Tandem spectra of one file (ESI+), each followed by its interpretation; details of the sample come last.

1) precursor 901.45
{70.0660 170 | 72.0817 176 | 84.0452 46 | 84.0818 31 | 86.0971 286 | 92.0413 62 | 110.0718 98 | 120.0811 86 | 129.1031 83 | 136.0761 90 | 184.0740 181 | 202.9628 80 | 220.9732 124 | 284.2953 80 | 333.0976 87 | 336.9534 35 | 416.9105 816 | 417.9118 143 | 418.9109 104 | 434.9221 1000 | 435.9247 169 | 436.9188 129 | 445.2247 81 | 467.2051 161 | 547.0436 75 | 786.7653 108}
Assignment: Small ions: 136.0761 C8H10NO+, 110.0718 C5H8N3+, 86.0971 C5H12N+, 72.0817 C4H10N+, 70.0660 C4H8N+. Formula: undetermined. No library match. It comes off at 24.1 min.

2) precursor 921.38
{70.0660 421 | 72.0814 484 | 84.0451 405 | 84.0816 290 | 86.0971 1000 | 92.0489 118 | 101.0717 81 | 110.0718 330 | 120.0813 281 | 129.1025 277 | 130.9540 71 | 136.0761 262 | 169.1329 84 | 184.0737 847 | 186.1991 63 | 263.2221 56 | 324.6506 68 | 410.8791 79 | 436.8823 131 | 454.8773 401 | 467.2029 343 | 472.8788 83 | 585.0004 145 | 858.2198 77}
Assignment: Small ions: 136.0761 C8H10NO+, 101.0717 C4H9N2O+, 86.0971 C5H12N+, 84.0816 C5H10N+, 84.0451 C4H6NO+, 72.0814 C4H10N+, 70.0660 C4H8N+. Formula: undetermined. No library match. It comes off at 24.1 min.

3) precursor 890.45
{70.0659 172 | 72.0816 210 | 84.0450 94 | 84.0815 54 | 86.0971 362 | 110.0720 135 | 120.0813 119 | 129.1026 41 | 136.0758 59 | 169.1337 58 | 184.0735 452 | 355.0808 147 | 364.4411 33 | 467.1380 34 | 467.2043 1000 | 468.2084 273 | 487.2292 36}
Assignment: Small ions: 86.0971 C5H12N+, 84.0815 C5H10N+, 84.0450 C4H6NO+, 72.0816 C4H10N+, 70.0659 C4H8N+. Formula: undetermined. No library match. It comes off at 24.1 min.

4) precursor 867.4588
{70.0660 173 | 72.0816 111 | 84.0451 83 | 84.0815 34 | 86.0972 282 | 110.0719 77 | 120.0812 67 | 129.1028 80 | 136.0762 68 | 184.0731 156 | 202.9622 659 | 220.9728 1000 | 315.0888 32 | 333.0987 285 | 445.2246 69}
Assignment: Small ions: 136.0762 C8H10NO+, 86.0972 C5H12N+, 84.0451 C4H6NO+, 72.0816 C4H10N+, 70.0660 C4H8N+. Formula: undetermined. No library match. It comes off at 24.1 min.

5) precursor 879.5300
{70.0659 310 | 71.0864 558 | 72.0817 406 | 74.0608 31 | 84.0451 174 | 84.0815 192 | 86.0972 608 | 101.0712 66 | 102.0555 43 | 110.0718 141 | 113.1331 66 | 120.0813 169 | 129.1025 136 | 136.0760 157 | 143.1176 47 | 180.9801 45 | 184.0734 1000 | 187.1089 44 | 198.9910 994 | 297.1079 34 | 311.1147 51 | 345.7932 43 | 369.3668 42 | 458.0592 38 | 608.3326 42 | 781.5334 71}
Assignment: Small ions: 136.0760 C8H10NO+, 113.1331 C8H17+, 101.0712 C4H9N2O+, 86.0972 C5H12N+, 84.0815 C5H10N+, 84.0451 C4H6NO+, 72.0817 C4H10N+, 71.0864 C5H11+, 70.0659 C4H8N+. Formula: undetermined. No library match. It comes off at 24.1 min.

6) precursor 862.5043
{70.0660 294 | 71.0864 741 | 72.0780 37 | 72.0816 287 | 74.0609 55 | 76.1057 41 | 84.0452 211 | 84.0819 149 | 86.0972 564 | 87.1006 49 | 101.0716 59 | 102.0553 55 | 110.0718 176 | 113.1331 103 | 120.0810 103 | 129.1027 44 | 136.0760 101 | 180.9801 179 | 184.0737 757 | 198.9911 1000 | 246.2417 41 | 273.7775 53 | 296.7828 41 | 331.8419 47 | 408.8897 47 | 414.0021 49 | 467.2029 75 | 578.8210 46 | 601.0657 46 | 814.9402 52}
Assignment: Small ions: 136.0760 C8H10NO+, 113.1331 C8H17+, 102.0553 C4H8NO2+, 101.0716 C4H9N2O+, 86.0972 C5H12N+, 84.0452 C4H6NO+, 74.0609 C3H8NO+, 72.0816 C4H10N+, 71.0864 C5H11+, 70.0660 C4H8N+. Formula: undetermined. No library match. It comes off at 24.1 min.

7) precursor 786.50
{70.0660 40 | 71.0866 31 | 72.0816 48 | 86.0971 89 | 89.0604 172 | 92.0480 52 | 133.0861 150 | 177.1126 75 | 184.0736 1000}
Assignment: Small ions: 133.0861 C6H13O3+, 89.0604 C4H9O2+, 86.0971 C5H12N+. Formula: undetermined. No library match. It comes off at 24.1 min.

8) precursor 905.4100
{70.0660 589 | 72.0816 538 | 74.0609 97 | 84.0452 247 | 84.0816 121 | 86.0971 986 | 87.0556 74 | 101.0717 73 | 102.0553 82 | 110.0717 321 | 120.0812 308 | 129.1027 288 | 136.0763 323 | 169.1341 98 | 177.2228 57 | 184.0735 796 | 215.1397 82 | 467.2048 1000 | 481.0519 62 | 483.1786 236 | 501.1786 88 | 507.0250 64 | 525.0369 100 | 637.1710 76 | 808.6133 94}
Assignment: Small ions: 169.1341 C9H17N2O+, 136.0763 C8H10NO+, 110.0717 C5H8N3+, 102.0553 C4H8NO2+, 101.0717 C4H9N2O+, 87.0556 C3H7N2O+, 86.0971 C5H12N+, 84.0816 C5H10N+, 84.0452 C4H6NO+, 74.0609 C3H8NO+, 72.0816 C4H10N+, 70.0660 C4H8N+. Formula: undetermined. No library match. It comes off at 24.2 min.

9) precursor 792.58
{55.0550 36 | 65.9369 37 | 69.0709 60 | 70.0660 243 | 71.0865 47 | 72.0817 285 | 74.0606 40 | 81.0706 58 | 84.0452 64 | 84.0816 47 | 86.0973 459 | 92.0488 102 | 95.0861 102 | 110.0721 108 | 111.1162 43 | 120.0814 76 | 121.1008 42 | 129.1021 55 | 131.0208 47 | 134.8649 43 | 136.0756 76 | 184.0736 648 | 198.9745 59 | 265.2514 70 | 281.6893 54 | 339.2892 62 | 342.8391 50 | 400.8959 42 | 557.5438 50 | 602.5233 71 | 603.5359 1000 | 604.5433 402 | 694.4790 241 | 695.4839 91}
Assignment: Small ions: 95.0861 C7H11+, 86.0973 C5H12N+, 84.0452 C4H6NO+, 81.0706 C6H9+, 72.0817 C4H10N+, 70.0660 C4H8N+. Formula: undetermined. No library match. It comes off at 24.2 min.

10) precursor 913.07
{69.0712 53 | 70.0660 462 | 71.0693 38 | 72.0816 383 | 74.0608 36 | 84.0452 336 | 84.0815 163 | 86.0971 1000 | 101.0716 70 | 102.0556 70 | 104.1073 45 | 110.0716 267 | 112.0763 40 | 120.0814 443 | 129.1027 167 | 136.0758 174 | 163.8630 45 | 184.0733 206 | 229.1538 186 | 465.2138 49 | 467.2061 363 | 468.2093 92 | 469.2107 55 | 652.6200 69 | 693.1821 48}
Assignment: Small ions: 110.0716 C5H8N3+, 102.0556 C4H8NO2+, 101.0716 C4H9N2O+, 86.0971 C5H12N+, 84.0815 C5H10N+, 84.0452 C4H6NO+, 72.0816 C4H10N+, 70.0660 C4H8N+. Formula: undetermined. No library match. It comes off at 24.2 min.

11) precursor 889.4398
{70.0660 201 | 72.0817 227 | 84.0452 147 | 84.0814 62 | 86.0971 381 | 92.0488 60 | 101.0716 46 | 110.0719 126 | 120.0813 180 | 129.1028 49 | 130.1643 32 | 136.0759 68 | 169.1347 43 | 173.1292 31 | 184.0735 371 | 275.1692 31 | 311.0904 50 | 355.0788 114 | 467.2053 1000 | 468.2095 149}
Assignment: Small ions: 136.0759 C8H10NO+, 86.0971 C5H12N+, 84.0814 C5H10N+, 84.0452 C4H6NO+, 72.0817 C4H10N+, 70.0660 C4H8N+. Formula: undetermined. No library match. It comes off at 24.3 min.

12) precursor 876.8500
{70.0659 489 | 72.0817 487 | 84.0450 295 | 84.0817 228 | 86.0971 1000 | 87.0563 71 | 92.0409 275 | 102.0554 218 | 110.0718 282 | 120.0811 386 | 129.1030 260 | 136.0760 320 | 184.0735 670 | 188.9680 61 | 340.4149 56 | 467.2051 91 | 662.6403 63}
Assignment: Small ions: 136.0760 C8H10NO+, 102.0554 C4H8NO2+, 86.0971 C5H12N+, 84.0817 C5H10N+, 84.0450 C4H6NO+, 72.0817 C4H10N+, 70.0659 C4H8N+. Formula: undetermined. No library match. It comes off at 24.3 min.

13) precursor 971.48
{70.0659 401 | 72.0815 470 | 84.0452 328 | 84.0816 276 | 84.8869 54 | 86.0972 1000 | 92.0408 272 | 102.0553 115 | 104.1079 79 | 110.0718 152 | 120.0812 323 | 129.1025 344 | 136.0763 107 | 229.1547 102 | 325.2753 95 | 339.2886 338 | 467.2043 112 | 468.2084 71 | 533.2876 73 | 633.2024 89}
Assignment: Small ions: 136.0763 C8H10NO+, 104.1079 C5H14NO+, 102.0553 C4H8NO2+, 86.0972 C5H12N+, 84.0816 C5H10N+, 84.0452 C4H6NO+, 72.0815 C4H10N+, 70.0659 C4H8N+. Formula: undetermined. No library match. It comes off at 24.3 min.

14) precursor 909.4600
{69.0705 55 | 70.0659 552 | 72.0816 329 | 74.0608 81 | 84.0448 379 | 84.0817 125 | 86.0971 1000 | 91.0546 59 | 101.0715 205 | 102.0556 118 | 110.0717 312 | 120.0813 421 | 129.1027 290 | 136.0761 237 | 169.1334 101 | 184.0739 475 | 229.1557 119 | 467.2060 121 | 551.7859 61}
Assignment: Small ions: 136.0761 C8H10NO+, 110.0717 C5H8N3+, 102.0556 C4H8NO2+, 101.0715 C4H9N2O+, 91.0546 C7H7+, 86.0971 C5H12N+, 84.0817 C5H10N+, 84.0448 C4H6NO+, 74.0608 C3H8NO+, 72.0816 C4H10N+, 70.0659 C4H8N+, 69.0705 C5H9+. Formula: undetermined. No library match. It comes off at 24.4 min.

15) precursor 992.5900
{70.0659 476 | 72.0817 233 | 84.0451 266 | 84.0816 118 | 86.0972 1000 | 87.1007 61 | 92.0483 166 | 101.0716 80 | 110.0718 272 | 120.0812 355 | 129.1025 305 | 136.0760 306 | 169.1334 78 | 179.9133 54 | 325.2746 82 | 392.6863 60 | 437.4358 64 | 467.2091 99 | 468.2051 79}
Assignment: Small ions: 136.0760 C8H10NO+, 101.0716 C4H9N2O+, 86.0972 C5H12N+, 84.0816 C5H10N+, 84.0451 C4H6NO+, 72.0817 C4H10N+, 70.0659 C4H8N+. Formula: undetermined. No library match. It comes off at 24.4 min.

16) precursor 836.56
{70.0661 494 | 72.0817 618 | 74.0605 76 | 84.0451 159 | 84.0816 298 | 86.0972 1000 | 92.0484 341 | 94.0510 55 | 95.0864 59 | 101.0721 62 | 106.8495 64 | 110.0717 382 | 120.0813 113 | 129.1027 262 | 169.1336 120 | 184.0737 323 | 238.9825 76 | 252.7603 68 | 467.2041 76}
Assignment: Small ions: 110.0717 C5H8N3+, 95.0864 C7H11+, 86.0972 C5H12N+, 84.0816 C5H10N+, 84.0451 C4H6NO+, 74.0605 C3H8NO+, 72.0817 C4H10N+, 70.0661 C4H8N+. Formula: undetermined. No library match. It comes off at 24.4 min.

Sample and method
Organism or sample type: Nostoc punctiforme
MS platform: Q Exactive
Preparation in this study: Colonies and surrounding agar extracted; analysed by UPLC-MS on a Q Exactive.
Sample metadata: genotype: pks2 knockout; strain: ATCC 29133 (PCC 73102)
Project: Nostoc punctiforme ATCC 29133
MassIVE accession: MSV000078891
